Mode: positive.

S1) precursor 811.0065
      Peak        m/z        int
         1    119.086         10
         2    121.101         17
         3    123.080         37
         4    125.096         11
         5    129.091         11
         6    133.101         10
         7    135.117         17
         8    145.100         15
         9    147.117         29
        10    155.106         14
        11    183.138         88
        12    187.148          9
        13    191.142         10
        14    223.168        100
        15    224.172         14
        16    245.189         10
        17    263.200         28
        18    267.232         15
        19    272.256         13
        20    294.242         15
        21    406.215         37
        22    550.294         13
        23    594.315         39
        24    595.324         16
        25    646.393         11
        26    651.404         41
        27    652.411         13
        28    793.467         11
By mass alone: 119.086 C9H11+. Retention time: 14.7 min.

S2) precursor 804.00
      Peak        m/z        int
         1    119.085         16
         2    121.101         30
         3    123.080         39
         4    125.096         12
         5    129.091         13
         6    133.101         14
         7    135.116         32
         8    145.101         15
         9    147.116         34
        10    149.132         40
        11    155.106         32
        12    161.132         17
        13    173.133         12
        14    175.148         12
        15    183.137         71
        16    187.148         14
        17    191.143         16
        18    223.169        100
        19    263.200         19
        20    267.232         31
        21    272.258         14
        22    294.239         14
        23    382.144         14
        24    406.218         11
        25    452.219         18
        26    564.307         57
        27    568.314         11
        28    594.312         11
By mass alone: 173.133 C13H17+, 119.085 C9H11+. Retention time: 14.7 min.

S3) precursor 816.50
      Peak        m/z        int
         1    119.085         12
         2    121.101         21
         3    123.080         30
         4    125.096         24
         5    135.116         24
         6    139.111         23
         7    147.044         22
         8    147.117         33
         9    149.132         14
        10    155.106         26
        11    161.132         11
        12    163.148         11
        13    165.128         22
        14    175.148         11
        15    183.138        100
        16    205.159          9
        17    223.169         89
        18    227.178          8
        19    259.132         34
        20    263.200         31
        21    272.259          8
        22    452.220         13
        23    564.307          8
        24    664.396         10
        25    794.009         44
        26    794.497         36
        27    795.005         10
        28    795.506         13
By mass alone: 163.148 C12H19+. Retention time: 14.8 min.

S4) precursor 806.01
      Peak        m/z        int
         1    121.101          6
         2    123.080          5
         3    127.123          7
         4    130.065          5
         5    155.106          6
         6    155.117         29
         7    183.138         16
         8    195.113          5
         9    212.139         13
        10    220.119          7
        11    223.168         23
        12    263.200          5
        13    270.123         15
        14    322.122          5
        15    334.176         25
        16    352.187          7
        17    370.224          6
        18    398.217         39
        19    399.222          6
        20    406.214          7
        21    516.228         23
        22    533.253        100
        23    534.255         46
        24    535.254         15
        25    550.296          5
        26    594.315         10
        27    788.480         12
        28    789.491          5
By mass alone: 127.123 C7H15N2+. Retention time: 15.0 min.

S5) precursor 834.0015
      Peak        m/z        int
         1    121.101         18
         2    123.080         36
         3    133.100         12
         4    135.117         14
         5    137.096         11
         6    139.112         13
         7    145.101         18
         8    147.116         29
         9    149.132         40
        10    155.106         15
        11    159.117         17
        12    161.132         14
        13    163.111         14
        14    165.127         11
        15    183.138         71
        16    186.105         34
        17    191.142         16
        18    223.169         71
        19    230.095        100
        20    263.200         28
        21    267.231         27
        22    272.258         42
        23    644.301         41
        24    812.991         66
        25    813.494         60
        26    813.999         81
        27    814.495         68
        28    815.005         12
Unknown. Retention time: 14.6 min.

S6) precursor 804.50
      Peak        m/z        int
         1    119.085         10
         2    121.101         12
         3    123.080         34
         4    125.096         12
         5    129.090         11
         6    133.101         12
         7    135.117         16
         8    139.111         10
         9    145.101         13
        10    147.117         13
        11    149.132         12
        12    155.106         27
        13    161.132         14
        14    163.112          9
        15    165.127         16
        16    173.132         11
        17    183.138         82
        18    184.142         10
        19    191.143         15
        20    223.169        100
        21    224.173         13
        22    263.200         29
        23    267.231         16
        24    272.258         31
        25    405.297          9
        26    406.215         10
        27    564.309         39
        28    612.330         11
Not annotated. Retention time: 14.7 min.

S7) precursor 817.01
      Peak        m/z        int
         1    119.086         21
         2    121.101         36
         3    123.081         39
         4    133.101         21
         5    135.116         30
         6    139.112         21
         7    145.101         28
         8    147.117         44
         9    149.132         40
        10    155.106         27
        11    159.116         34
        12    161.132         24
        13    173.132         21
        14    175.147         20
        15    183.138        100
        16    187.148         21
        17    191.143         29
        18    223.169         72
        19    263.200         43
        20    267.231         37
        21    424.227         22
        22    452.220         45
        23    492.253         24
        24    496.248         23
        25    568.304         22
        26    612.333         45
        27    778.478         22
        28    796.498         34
By mass alone: 119.086 C9H11+. Retention time: 14.9 min.

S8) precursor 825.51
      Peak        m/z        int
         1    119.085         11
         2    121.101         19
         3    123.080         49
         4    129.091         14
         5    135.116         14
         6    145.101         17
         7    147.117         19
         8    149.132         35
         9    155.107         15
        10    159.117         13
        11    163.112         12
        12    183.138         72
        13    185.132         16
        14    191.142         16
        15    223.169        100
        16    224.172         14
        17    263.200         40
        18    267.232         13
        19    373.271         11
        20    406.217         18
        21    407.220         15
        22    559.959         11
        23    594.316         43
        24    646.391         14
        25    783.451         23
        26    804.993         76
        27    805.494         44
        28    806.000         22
No confident match or formula. Retention time: 14.8 min.

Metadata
Source: Theonella swinhoei
Acquired on: Q Exactive
Preparation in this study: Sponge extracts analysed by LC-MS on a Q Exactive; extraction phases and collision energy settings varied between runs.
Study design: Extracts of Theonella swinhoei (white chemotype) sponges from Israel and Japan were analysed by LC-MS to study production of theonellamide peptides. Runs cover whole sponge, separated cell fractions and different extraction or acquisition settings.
Study: Theonella swinhoei (white chemotype)
Accession: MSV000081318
